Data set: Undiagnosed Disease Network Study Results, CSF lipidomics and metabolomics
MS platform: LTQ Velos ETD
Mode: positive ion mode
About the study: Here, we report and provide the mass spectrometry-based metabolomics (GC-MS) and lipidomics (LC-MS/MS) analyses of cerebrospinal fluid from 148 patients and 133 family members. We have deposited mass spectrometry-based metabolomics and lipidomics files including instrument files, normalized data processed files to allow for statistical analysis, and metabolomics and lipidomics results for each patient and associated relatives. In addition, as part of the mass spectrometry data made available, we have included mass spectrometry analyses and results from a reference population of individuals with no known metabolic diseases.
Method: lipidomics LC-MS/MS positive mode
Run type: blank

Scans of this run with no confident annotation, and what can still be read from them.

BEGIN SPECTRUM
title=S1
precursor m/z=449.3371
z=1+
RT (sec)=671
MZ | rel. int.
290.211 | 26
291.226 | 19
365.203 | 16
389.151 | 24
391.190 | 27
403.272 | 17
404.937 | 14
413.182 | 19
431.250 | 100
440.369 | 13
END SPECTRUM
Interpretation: Tentative composition C26H45N2O4+. This scan alone may not settle the call. Much of the strong signal is not assigned to this ion.

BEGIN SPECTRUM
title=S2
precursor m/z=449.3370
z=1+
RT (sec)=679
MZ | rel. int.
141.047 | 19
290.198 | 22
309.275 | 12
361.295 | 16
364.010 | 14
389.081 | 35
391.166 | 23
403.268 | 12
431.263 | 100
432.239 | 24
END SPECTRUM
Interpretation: Tentative composition C26H45N2O4+. This scan alone may not settle the call. Much of the strong signal is not assigned to this ion.

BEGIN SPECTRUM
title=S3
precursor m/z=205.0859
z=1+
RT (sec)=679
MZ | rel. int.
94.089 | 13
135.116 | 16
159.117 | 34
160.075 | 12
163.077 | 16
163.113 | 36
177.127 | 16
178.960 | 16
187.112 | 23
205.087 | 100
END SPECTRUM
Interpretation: Tentative composition C12H13O3+. This scan alone may not settle the call.

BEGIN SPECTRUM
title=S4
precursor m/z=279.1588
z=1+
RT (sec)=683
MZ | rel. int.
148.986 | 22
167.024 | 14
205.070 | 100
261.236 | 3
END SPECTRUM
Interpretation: The ion is C16H23O4+. This scan alone may not settle the call. Much of the strong signal is not assigned to this ion.

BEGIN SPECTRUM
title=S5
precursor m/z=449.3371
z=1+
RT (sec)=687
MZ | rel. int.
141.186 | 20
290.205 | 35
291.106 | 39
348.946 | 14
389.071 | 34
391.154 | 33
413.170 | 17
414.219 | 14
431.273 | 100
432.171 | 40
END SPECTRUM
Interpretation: Tentative composition C26H45N2O4+. This scan alone may not settle the call. Much of the strong signal is not assigned to this ion.

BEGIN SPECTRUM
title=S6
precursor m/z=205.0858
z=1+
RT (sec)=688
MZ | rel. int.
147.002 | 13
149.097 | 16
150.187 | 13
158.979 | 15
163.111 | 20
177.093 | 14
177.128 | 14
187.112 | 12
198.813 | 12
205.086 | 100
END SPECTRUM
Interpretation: Tentative composition C12H13O3+. This scan alone may not settle the call.

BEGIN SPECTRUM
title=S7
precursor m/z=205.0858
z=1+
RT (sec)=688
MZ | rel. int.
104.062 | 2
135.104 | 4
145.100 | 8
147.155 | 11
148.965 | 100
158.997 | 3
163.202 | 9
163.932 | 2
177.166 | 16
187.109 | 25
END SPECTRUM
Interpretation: Tentative composition C12H13O3+. This scan alone may not settle the call. Much of the strong signal is not assigned to this ion.

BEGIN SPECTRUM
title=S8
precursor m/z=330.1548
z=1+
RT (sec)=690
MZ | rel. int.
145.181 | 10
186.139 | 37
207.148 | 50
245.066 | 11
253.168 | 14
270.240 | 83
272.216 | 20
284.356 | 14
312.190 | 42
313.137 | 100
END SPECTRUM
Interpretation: Unknown.

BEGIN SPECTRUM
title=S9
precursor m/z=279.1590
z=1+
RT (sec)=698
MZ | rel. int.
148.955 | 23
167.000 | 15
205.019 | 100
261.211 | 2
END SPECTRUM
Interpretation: The ion is C16H23O4+. This scan alone may not settle the call. Much of the strong signal is not assigned to this ion.

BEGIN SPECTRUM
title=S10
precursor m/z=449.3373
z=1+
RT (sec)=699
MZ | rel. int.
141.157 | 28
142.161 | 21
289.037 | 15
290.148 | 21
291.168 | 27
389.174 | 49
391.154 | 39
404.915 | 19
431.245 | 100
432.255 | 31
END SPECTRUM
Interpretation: Tentative composition C26H45N2O4+. This scan alone may not settle the call. Much of the strong signal is not assigned to this ion.

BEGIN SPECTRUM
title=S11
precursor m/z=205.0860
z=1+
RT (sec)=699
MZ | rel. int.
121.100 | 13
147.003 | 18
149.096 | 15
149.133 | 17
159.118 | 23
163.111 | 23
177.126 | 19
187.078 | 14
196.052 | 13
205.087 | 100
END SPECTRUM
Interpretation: Tentative composition C12H13O3+. This scan alone may not settle the call.

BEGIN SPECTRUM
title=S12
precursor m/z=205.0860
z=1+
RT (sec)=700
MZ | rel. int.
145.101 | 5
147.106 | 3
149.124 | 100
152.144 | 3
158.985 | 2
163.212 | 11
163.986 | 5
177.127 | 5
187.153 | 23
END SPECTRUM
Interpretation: Tentative composition C12H13O3+. This scan alone may not settle the call. Much of the strong signal is not assigned to this ion.

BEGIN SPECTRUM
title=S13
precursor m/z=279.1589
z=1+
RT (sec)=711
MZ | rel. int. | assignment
149.023 | 100 | C8H5O3+ loss of C8H18O
279.158 | 3 | C16H23O4+ precursor
END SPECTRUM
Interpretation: Ion C16H23O4+, likely [M+H]+ of C16H22O4; structure open. Likely class: Benzene and substituted derivatives. (p = 0.79).
Possible structures for C16H22O4 [M+H]+ (probability): Dibutyl phthalate, CCCCOC(=O)c1ccccc1C(=O)OCCCC (0.26); Diisobutyl phthalate, CC(C)COC(=O)c1ccccc1C(=O)OCC(C)C (0.05); Octyl hydrogen phthalate, CCCCCCCCOC(=O)c1ccccc1C(=O)O (0.05); none of these (0.64)

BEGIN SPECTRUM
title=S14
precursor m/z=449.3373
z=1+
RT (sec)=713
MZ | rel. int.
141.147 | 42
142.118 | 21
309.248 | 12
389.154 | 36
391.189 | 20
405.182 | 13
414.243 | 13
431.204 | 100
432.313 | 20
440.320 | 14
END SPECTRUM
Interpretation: Tentative composition C26H45N2O4+. This scan alone may not settle the call. Much of the strong signal is not assigned to this ion.

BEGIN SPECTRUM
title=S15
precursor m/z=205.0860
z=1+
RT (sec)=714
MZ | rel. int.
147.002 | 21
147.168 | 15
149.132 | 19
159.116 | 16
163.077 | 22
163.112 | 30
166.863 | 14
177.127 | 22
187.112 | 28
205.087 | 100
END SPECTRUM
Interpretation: Tentative composition C12H13O3+. This scan alone may not settle the call.

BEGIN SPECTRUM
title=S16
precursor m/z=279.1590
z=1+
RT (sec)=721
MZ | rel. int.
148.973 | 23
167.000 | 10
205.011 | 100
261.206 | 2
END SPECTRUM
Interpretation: Tentative composition C16H23O4+. This scan alone may not settle the call. Much of the strong signal is not assigned to this ion.

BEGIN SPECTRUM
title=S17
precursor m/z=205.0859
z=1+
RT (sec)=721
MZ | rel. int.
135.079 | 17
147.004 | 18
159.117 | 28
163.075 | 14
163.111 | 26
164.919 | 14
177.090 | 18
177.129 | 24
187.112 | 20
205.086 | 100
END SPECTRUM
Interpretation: The ion is C12H13O3+. This scan alone may not settle the call.

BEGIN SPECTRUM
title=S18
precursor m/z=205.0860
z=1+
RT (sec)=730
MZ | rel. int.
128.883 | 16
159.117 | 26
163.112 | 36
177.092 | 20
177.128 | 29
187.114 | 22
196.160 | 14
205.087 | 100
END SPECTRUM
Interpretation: Tentative composition C12H13O3+. This scan alone may not settle the call.

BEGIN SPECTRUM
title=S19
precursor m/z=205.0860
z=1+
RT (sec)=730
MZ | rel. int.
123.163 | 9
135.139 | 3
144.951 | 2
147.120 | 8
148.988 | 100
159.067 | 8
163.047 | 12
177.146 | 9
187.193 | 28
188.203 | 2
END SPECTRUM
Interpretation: Tentative composition C12H13O3+. This scan alone may not settle the call. Much of the strong signal is not assigned to this ion.

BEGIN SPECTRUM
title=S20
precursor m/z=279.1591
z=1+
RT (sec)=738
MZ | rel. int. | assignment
149.024 | 100 | C8H5O3+ loss of C8H18O
279.158 | 3 | C16H23O4+ precursor
END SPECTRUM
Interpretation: Ion C16H23O4+, likely [M+H]+ of C16H22O4; structure open. Likely class: Benzene and substituted derivatives. (p = 0.76).
Possible structures for C16H22O4 [M+H]+ (probability): Octyl hydrogen phthalate, CCCCCCCCOC(=O)c1ccccc1C(=O)O (0.25); Diisobutyl phthalate, CC(C)COC(=O)c1ccccc1C(=O)OCC(C)C (0.05); Dibutyl phthalate, CCCCOC(=O)c1ccccc1C(=O)OCCCC (0.05); none of these (0.65)

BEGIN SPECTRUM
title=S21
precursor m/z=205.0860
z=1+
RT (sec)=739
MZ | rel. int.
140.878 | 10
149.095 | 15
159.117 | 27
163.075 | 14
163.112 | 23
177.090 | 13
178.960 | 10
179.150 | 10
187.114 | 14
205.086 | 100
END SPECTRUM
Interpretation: Tentative composition C12H13O3+. This scan alone may not settle the call.

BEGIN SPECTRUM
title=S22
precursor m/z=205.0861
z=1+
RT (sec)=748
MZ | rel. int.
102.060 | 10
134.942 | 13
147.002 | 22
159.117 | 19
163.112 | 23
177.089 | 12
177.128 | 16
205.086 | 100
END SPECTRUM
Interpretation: Tentative composition C12H13O3+. This scan alone may not settle the call.

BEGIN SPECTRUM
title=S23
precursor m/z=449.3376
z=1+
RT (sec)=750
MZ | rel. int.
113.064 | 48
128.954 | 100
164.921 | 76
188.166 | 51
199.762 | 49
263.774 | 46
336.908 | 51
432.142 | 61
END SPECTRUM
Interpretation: Tentative composition C26H45N2O4+. This scan alone may not settle the call.

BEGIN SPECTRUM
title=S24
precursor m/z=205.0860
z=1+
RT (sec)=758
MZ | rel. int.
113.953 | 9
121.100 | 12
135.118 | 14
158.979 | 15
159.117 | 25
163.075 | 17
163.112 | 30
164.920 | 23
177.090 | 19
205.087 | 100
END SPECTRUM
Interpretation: Tentative composition C12H13O3+. This scan alone may not settle the call.

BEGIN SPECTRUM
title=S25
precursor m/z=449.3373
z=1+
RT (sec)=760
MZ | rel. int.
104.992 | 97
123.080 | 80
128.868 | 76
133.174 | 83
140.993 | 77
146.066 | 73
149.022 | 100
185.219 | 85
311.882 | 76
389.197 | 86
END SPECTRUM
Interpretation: Tentative composition C26H45N2O4+. This scan alone may not settle the call.

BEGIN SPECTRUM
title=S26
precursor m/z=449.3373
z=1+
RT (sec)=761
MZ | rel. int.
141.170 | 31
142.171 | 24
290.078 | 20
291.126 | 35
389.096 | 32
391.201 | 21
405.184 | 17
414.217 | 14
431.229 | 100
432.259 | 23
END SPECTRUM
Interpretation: Tentative composition C26H45N2O4+. This scan alone may not settle the call. Much of the strong signal is not assigned to this ion.

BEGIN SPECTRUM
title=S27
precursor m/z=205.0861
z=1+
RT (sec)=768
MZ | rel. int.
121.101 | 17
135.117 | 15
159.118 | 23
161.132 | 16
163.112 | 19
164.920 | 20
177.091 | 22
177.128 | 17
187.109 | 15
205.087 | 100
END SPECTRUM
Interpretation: Tentative composition C12H13O3+. This scan alone may not settle the call.

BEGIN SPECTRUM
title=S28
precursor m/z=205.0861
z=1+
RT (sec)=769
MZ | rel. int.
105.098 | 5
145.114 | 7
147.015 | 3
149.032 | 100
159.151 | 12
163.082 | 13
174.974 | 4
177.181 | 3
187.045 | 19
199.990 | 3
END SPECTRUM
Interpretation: Tentative composition C12H13O3+. This scan alone may not settle the call. Much of the strong signal is not assigned to this ion.

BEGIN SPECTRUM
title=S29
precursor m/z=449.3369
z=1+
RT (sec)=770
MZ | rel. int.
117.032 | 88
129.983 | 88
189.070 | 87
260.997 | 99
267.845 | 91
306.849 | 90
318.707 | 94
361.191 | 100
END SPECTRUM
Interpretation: Tentative composition C26H45N2O4+. This scan alone may not settle the call.

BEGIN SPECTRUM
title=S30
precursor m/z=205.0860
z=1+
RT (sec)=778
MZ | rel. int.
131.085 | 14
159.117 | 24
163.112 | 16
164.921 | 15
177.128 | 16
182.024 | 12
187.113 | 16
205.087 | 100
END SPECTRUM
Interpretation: Tentative composition C12H13O3+. This scan alone may not settle the call.
